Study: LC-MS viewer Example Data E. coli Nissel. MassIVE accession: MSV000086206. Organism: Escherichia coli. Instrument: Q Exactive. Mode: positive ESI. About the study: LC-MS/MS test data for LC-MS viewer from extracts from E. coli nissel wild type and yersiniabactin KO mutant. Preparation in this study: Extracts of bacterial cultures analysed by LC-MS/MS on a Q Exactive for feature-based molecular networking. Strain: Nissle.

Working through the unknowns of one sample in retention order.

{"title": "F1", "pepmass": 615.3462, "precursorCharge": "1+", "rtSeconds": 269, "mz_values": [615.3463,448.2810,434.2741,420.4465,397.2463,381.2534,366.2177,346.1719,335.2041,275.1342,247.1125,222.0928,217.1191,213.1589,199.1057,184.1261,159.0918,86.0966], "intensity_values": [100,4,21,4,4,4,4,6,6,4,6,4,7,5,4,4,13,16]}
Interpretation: Fragments with one fitting formula: 159.0918 C10H11N2+, 86.0966 C5H12N+.

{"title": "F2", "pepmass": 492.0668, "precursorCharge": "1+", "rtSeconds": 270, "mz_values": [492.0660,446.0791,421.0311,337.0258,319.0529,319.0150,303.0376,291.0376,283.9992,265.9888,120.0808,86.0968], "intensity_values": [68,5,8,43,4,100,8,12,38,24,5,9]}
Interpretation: Fragments with one fitting formula: 120.0808 C8H10N+, 86.0968 C5H12N+.

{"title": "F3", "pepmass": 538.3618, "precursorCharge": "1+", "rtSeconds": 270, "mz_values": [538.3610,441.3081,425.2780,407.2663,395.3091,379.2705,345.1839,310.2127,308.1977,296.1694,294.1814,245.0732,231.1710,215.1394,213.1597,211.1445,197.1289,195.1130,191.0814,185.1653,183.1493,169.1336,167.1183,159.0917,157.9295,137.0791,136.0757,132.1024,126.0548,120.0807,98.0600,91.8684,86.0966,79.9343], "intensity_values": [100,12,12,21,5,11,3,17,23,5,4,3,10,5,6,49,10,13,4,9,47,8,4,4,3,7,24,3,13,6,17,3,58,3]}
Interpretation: Fragments with one fitting formula: 167.1183 C9H15N2O+, 159.0917 C10H11N2+, 120.0807 C8H10N+, 86.0966 C5H12N+.

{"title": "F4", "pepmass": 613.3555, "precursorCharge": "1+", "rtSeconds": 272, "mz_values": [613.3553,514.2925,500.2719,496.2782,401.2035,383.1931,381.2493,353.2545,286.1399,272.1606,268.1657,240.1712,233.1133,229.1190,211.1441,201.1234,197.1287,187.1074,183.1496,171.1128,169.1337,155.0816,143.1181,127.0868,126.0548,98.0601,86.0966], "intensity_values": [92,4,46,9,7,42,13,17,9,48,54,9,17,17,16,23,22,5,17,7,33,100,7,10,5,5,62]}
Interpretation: Likely formula C28H48N6O9 ([M+H]+, ion C28H49N6O9+). (p = 0.82).
Peak assignments: m/z 86.0966 C5H12N+; m/z 98.0601 C5H8NO+; m/z 126.0548 C6H8NO2+; m/z 127.0868 C6H11N2O+; m/z 143.1181 C7H15N2O+; m/z 155.0816 C7H11N2O2+; m/z 169.1337 C9H17N2O+; m/z 171.1128 C8H15N2O2+; m/z 183.1496 C10H19N2O+; m/z 187.1074 C8H15N2O3+; m/z 197.1287 C10H17N2O2+; m/z 201.1234 C9H17N2O3+; m/z 211.1441 C11H19N2O2+; m/z 233.1133 C9H17N2O5+; m/z 240.1712 C12H22N3O2+; m/z 268.1657 C13H22N3O3+; m/z 272.1606 C12H22N3O4+; m/z 286.1399 C12H20N3O5+; m/z 383.1931 C17H27N4O6+; m/z 401.2035 C17H29N4O7+; m/z 496.2782 C23H38N5O7+; m/z 500.2719 C22H38N5O8+; m/z 613.3553 precursor

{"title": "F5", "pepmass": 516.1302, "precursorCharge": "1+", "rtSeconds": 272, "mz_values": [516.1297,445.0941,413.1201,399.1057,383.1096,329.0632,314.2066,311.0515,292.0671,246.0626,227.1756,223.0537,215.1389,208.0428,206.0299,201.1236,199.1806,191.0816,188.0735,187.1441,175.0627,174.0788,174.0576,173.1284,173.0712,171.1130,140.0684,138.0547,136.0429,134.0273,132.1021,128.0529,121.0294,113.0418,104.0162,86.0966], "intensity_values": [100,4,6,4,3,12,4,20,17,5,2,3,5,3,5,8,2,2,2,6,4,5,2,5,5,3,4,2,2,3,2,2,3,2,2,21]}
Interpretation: Fragments with one fitting formula: 132.1021 C6H14NO2+, 86.0966 C5H12N+.

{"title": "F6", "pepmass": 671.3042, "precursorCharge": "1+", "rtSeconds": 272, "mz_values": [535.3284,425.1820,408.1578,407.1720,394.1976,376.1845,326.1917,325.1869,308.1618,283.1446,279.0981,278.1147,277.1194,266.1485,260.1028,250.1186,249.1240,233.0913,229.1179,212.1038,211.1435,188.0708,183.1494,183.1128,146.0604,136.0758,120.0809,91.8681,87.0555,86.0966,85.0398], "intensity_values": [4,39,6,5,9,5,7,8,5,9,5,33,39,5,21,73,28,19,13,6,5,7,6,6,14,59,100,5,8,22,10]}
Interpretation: Likely formula C32H42N6O10 ([M+H]+, ion C32H43N6O10+). (p = 0.85).
Peak assignments: m/z 85.0398 C3H5N2O+; m/z 86.0966 C5H12N+; m/z 87.0555 C3H7N2O+; m/z 120.0809 C8H10N+; m/z 136.0758 C8H10NO+; m/z 146.0604 C9H8NO+; m/z 183.1128 C9H15N2O2+; m/z 183.1494 C10H19N2O+; m/z 188.0708 C11H10NO2+; m/z 211.1435 C11H19N2O2+; m/z 212.1038 C9H14N3O3+; m/z 229.1179 C10H17N2O4+; m/z 233.0913 C12H13N2O3+; m/z 249.1240 C13H17N2O3+; m/z 250.1186 C12H16N3O3+; m/z 260.1028 C13H14N3O3+; m/z 283.1446 C17H19N2O2+; m/z 394.1976 C19H28N3O6+; m/z 535.3284 C31H43N4O4+
Chance of each structure for C32H42N6O10 [M+H]+: 0.17 CC(C)C(NC(=O)C(CCC(=O)O)NC(=O)C(Cc1ccccc1)NC(=O)C(Cc1ccc(O)cc1)NC(=O)C(N)CC(N)=O)C(=O)O (in silico); 0.83 not listed

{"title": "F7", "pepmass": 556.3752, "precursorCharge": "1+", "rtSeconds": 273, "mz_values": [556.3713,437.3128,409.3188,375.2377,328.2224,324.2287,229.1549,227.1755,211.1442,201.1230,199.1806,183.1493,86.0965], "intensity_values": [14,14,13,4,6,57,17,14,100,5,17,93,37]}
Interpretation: Fragments with one fitting formula: 86.0965 C5H12N+. Tentative formulas, best first: C32H50N3O5+, score 0.20.

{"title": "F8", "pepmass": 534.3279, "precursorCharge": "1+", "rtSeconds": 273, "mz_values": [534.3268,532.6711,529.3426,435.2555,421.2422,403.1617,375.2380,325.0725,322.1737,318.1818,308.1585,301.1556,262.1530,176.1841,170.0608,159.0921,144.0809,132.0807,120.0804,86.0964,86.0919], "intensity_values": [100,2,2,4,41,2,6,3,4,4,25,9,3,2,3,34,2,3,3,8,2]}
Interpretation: Fragments with one fitting formula: 159.0921 C10H11N2+, 144.0809 C10H10N+, 132.0807 C9H10N+, 120.0804 C8H10N+, 86.0964 C5H12N+.
